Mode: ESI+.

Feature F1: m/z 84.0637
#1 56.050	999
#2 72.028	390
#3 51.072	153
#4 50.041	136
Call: Likely formula C4H6N2 ([M+H]+, ion C4H7N2+). The selected precursor is its M+1 isotope peak. Confidence 0.75. Eluted at 11.3 min.

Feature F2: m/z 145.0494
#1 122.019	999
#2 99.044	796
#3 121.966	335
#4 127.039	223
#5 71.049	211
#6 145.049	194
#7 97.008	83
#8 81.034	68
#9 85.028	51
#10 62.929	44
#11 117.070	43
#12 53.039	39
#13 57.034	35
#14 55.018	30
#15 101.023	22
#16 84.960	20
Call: Ion formula C6H9O4+; adduct and structure open. Eluted at 11.3 min.

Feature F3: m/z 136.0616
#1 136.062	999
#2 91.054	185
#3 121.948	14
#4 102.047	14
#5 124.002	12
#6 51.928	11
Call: Tentative composition C5H6N5+. Eluted at 11.3 min.

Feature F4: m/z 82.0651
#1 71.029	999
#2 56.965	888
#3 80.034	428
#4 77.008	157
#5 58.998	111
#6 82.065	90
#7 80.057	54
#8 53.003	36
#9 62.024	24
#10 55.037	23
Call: Ion formula C5H8N+; adduct and structure open. Another ion of the same compound would help confirm this. Much of the strong signal is not assigned to this ion. Eluted at 11.3 min.

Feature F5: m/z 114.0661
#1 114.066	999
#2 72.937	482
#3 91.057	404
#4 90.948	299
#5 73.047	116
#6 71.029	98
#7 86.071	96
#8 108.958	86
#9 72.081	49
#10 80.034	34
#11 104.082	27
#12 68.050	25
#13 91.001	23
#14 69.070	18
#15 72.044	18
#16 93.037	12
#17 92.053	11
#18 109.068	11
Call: Tentative composition C4H8N3O+. The call may need more than this one scan. Much of the strong signal is not assigned to this ion. Eluted at 11.3 min.

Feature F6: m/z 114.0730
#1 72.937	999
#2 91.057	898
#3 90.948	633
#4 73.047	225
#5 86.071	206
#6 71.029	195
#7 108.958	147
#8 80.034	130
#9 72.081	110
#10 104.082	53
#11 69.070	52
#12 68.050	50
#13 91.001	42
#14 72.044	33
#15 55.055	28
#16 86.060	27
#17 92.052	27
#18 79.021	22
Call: No confident formula. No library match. Eluted at 11.3 min.

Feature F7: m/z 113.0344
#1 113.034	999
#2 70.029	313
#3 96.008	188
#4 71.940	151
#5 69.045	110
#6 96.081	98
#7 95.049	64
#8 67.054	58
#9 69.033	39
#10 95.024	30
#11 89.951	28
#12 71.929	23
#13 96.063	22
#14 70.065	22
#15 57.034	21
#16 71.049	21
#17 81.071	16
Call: [M+H]+ of C4H4N2O2; best candidate, uncertain: Uracil, O=c1cc[nH]c(=O)[nH]1. Confidence 0.63. Eluted at 11.4 min.
Peak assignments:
  m/z 57.034 C3H5O+ loss of CN2O
  m/z 69.045 C3H5N2+ loss of CO2
  m/z 70.029 C3H4NO+ loss of HNCO
  m/z 95.024 C4H3N2O+ loss of H2O
  m/z 96.008 C4H2NO2+ loss of NH3
  m/z 113.034 C4H5N2O2+ (precursor)
Candidates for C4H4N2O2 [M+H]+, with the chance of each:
  0.63 Uracil, O=c1cc[nH]c(=O)[nH]1
  0.37 something else

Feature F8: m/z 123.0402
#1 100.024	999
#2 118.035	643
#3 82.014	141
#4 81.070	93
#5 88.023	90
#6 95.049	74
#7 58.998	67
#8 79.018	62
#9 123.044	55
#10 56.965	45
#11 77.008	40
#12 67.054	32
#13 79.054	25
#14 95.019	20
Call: Likely magnesium adduct ion: MgC4H7N2O+. Confidence 0.92. Eluted at 11.4 min.

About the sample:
Sample origin: Homo sapiens
Run details: material: vaginal fluid; method: LC-MS/MS positive, data-dependent MS2 setting IE2
Data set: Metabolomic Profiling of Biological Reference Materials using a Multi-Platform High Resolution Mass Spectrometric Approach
Keywords: Metabolomics, Biofluid
